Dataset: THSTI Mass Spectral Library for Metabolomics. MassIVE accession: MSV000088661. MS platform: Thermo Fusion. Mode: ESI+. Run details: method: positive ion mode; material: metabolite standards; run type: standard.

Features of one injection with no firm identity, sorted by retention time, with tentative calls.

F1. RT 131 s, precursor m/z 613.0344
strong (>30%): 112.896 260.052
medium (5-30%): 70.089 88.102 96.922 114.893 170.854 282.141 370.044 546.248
Reads as inorganic or metal-containing ion. (p = 0.80)

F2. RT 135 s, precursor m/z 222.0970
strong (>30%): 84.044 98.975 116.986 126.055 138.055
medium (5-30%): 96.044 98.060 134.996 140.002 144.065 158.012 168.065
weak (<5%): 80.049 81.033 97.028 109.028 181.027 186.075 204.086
Assigned ions: 126.055 C6H8NO2+, 84.044 C4H6NO+. The ion is C8H16NO6+. (p = 1.00)

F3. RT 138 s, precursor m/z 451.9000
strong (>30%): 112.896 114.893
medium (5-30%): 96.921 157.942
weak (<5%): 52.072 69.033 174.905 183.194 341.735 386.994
Reads as inorganic or metal-containing ion. (p = 0.80)

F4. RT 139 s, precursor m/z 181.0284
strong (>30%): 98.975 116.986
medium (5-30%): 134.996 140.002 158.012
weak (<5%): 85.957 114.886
Likely calcium adduct ion: CaC6H9N2O2+. (p = 0.89)

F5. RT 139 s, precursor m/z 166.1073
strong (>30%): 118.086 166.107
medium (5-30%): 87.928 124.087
C6H16NO4+; most likely C6H15NO4 as [M+H]+. No structure assigned. (p = 0.89)

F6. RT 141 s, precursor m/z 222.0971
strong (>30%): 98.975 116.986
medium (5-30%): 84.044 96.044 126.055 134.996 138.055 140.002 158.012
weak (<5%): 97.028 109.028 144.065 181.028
Peaks explained: 138.055 C7H8NO2+, 126.055 C6H8NO2+, 84.044 C4H6NO+. The ion is C8H16NO6+. Much of the strong signal is not assigned to this ion.

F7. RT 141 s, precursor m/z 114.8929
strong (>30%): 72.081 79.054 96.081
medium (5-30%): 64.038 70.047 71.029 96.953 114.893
No confident formula. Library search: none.

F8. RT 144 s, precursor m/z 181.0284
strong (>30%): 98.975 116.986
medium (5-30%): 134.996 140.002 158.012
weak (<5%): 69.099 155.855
Likely calcium adduct ion: CaC6H9N2O2+. (p = 0.89)
